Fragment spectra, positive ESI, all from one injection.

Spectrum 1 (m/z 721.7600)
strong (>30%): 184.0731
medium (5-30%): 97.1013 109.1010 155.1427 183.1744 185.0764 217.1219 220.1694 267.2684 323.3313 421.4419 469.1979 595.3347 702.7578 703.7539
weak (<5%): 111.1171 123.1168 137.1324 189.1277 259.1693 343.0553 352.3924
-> Low-mass fragments fit 109.1010 C8H13+, 97.1013 C7H13+. Retention 4121 s.

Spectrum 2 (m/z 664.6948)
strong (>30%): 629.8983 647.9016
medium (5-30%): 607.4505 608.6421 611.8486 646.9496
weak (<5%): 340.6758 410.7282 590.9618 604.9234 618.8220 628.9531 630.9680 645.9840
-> Composition C44H90NO2+; not identified further. A better scan would help confirm this. Some main peaks are unassigned, so the spectrum may be mixed. Retention 4124 s.

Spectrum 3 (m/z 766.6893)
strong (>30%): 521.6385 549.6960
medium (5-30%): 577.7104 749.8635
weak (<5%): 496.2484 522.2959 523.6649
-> Composition C47H92NO6+; not identified further. A better scan would help confirm this. Some main peaks are unassigned, so the spectrum may be mixed. Retention 4128 s.

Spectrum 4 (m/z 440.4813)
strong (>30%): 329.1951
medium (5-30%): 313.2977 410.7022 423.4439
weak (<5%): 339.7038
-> Composition C29H62NO+; not identified further. A better scan would help confirm this. Retention 4128 s.

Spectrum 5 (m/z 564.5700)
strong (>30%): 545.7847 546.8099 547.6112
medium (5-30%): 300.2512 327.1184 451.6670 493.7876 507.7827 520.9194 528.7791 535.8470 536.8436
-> Composition C37H74NO2+; not identified further. A better scan would help confirm this. Retention 4128 s.

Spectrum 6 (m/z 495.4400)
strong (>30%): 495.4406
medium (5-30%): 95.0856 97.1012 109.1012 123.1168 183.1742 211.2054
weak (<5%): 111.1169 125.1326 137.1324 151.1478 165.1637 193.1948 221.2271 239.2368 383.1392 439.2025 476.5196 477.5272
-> Tentative composition C31H59O4+. Retention 4128 s.

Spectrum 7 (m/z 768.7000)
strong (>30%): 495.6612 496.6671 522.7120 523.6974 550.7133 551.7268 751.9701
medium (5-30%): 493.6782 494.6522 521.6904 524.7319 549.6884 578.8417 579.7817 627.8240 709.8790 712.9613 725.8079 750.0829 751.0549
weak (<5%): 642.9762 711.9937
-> Tentative composition C47H92NO6+. What was isolated is the M+2 isotope of that ion. Retention 4129 s.

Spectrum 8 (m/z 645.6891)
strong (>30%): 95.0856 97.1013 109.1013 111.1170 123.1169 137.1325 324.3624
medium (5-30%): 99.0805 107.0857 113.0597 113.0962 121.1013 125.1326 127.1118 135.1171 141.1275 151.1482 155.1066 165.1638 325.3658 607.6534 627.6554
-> Tentative composition C45H89O+. Estimated probability 0.56. Retention 4133 s.

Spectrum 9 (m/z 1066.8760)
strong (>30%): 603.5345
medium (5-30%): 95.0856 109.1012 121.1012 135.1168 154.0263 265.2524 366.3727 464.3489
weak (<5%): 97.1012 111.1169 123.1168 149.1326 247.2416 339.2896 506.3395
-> Low-mass fragments fit 135.1168 C10H15+, 121.1012 C9H13+, 109.1012 C8H13+, 95.0856 C7H11+. Retention 4133 s.

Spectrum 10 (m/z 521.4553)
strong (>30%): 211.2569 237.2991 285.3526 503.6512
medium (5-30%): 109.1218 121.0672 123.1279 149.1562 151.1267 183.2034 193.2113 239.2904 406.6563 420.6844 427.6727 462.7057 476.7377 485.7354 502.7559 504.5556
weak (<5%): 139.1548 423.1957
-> Composition C33H61O4+; not identified further. A better scan would help confirm this. Retention 4136 s.

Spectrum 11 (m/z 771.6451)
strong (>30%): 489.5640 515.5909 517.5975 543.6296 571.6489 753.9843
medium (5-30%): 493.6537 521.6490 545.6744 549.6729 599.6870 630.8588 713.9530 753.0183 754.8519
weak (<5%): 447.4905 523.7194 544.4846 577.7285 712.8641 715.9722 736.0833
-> Tentative composition C44H87N2O8+. Retention 4136 s.

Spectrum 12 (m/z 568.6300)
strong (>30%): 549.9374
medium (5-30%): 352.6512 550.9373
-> Likely inorganic or metal-containing ion. A better scan would help confirm this. Estimated probability 0.78. Retention 4137 s.

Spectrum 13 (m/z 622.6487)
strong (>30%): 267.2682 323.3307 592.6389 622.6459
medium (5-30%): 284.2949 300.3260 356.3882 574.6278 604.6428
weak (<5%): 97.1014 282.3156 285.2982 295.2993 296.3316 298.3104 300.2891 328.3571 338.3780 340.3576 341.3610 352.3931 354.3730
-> Precursor loses CH2O to 592.6389. Likely formula C41H83NO2 ([M+H]+, ion C41H84NO2+). Estimated probability 0.81. Retention 4137 s.

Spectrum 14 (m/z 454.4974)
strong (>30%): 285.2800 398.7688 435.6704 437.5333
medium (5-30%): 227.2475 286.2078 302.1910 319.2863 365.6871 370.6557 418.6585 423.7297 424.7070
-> Composition C30H64NO+; not identified further. A better scan would help confirm this. Retention 4139 s.

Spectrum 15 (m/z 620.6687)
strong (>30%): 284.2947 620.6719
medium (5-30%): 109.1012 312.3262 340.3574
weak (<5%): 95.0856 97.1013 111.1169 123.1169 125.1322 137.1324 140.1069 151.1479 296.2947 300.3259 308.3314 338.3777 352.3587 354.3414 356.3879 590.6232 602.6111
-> Likely formula C42H85NO ([M+H]+, ion C42H86NO+). Estimated probability 0.80. Retention 4140 s.
Structure candidates for C42H85NO [M+H]+, most likely first: N-icosyldocosanamide, CCCCCCCCCCCCCCCCCCCCCC(=O)NCCCCCCCCCCCCCCCCCCCC, p=0.11; N-tetracosyloctadecanamide, CCCCCCCCCCCCCCCCCCCCCCCCNC(=O)CCCCCCCCCCCCCCCCC, p=0.11; something else, p=0.78

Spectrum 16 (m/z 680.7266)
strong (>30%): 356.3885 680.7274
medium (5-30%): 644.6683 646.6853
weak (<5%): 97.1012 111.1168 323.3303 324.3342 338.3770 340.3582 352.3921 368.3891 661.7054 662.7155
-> Likely inorganic or metal-containing ion. A better scan would help confirm this. Estimated probability 0.78. Retention 4141 s.

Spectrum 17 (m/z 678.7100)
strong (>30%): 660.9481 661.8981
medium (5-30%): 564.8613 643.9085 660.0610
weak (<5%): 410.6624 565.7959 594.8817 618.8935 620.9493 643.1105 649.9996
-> Tentative composition C45H92NO2+. A better scan would help confirm this. Retention 4145 s.

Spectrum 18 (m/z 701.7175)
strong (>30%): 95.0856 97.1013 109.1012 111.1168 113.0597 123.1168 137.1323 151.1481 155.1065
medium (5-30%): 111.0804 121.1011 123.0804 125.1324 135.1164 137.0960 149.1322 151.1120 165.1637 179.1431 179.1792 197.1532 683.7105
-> Precursor loses H2O to 683.7105. Low-mass fragments fit 137.1323 C10H17+, 123.1168 C9H15+, 109.1012 C8H13+, 97.1013 C7H13+, 95.0856 C7H11+. Ranked ion formulas (unconfirmed): C48H93O2+ (100% of fragment height). Retention 4153 s.

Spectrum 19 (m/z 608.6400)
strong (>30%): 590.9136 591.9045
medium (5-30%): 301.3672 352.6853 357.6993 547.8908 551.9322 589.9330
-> Likely inorganic or metal-containing ion. A better scan would help confirm this. Estimated probability 0.57. Retention 4155 s.

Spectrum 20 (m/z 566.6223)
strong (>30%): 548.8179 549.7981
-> Likely inorganic or metal-containing ion. A better scan would help confirm this. Estimated probability 0.76. Retention 4158 s.

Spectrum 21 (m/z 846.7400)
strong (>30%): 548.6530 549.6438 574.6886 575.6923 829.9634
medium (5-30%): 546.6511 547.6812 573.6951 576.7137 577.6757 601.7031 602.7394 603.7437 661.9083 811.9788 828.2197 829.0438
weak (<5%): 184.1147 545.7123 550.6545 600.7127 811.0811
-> Tentative composition C53H98NO6+. What was isolated is the M+2 isotope of that ion. Retention 4161 s.

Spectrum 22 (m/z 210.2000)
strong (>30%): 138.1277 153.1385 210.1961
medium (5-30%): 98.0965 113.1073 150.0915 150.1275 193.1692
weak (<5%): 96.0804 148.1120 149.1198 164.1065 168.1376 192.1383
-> Unassigned. Retention 4164 s.

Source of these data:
Organism or sample type: Homo sapiens
Instrument: LTQ Orbitrap Velos
Run details: time: 12 h; method: lipidomics LC-MS/MS positive mode, HSS T3 column, LTQ Orbitrap Velos; material: primary human airway epithelial cells; treatment: mock infection
Dataset: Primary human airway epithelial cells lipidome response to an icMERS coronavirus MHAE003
